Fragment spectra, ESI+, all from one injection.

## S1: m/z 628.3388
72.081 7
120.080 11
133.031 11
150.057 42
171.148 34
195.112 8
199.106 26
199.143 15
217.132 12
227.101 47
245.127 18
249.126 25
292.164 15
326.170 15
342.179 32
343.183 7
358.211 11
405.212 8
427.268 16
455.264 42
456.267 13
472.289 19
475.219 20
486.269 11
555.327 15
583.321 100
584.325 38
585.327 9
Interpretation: Low-mass fragments fit 72.081 C4H10N+. Observed at 4.2 min.

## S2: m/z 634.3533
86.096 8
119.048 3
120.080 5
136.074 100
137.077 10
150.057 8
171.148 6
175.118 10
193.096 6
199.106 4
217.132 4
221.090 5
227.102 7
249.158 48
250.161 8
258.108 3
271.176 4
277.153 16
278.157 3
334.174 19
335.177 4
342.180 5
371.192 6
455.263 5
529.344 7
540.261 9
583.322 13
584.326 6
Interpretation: Low-mass fragments fit 86.096 C5H12N+. Observed at 4.2 min.

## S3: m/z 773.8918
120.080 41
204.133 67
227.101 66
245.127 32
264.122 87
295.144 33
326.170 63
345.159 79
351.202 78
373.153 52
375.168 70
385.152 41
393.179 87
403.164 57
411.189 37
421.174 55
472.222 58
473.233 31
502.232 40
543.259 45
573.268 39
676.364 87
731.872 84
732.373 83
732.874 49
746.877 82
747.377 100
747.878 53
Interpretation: Losses from the precursor: HCN to 746.877. Observed at 4.2 min.

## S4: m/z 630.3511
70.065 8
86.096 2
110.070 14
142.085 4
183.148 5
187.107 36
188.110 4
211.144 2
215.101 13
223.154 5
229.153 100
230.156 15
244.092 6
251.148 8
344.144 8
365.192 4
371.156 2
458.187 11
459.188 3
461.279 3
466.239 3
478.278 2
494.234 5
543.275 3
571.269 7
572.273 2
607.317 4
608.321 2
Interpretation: Low-mass fragments fit 110.070 C5H8N3+, 70.065 C4H8N+. Observed at 4.3 min.

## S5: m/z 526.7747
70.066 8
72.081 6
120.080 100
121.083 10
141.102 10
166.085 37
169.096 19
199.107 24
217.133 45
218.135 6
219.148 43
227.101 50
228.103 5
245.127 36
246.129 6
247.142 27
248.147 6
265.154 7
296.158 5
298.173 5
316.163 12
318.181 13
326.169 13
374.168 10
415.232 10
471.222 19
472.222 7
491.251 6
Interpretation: Low-mass fragments fit 72.081 C4H10N+, 70.066 C4H8N+. Observed at 4.4 min.

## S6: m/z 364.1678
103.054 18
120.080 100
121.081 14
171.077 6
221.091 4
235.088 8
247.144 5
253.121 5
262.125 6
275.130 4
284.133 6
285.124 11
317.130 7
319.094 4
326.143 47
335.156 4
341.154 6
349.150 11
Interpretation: Low-mass fragments fit 103.054 C8H7+. Observed at 4.5 min.

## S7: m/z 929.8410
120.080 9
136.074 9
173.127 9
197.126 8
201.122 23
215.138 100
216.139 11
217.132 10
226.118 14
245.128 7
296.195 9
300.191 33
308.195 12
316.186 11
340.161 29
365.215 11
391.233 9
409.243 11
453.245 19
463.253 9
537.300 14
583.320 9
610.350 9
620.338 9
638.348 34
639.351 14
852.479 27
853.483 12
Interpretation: Unassigned. Observed at 4.5 min.

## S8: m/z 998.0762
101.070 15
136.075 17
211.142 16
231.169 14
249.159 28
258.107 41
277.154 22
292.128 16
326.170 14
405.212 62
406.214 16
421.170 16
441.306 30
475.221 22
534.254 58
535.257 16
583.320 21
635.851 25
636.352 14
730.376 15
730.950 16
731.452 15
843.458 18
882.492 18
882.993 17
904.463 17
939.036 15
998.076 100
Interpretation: Low-mass fragments fit 101.070 C4H9N2O+. Observed at 4.5 min.

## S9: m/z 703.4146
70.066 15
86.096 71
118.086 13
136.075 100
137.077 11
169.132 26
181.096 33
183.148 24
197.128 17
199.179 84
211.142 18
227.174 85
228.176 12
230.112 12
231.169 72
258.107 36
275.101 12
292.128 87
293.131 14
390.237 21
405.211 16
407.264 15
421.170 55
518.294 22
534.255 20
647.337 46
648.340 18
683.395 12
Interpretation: Low-mass fragments fit 118.086 C5H12NO2+, 86.096 C5H12N+, 70.066 C4H8N+. Possible markers: 86.096 (leucine or isoleucine immonium), 70.066 (proline immonium). Observed at 4.6 min.

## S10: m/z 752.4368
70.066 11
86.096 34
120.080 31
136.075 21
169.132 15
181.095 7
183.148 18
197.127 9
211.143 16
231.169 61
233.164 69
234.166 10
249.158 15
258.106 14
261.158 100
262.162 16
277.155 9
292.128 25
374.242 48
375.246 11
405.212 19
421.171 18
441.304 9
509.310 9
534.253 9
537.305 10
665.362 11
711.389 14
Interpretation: Low-mass fragments fit 86.096 C5H12N+, 70.066 C4H8N+. Possible markers: 86.096 (leucine or isoleucine immonium). Observed at 4.8 min.

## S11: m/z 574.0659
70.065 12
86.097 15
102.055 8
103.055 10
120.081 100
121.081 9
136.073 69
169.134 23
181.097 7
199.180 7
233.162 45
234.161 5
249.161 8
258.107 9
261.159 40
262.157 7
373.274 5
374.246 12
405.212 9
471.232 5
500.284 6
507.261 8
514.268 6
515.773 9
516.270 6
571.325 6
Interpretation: Low-mass fragments fit 102.055 C4H8NO2+, 86.097 C5H12N+, 70.065 C4H8N+. Observed at 4.8 min.

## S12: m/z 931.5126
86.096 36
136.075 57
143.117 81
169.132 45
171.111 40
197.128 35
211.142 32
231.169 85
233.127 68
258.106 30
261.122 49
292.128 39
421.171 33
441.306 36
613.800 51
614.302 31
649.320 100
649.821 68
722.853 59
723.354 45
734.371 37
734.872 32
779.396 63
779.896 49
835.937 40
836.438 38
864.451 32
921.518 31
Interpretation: Low-mass fragments fit 86.096 C5H12N+. Possible markers: 86.096 (leucine or isoleucine immonium). Observed at 4.9 min.

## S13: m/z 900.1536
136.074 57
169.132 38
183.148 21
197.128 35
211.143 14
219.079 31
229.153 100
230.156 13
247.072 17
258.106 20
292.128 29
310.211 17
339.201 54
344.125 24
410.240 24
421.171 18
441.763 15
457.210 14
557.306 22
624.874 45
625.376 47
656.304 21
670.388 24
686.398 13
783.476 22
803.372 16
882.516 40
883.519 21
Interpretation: Unknown. Observed at 4.9 min.

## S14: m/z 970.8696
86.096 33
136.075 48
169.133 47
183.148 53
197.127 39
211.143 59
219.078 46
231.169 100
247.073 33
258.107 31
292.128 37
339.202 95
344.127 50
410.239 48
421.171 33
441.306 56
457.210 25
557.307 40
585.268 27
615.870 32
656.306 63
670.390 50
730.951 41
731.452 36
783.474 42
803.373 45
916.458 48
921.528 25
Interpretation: Low-mass fragments fit 86.096 C5H12N+. Possible markers: 86.096 (leucine or isoleucine immonium). Observed at 5.1 min.

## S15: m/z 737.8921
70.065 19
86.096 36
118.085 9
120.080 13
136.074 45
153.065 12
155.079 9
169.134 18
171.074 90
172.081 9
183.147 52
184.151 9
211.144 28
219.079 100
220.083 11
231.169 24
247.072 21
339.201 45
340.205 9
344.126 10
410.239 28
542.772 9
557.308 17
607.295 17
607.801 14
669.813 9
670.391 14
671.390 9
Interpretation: Low-mass fragments fit 118.085 C5H12NO2+, 86.096 C5H12N+, 70.065 C4H8N+. Possible markers: 86.096 (leucine or isoleucine immonium), 70.065 (proline immonium). Observed at 5.1 min.

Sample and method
Organism or sample type: Mus musculus
Instrument: impact
Method: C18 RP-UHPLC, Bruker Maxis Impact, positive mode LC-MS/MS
Tags: GNPS, Metabolomics, mus musculus
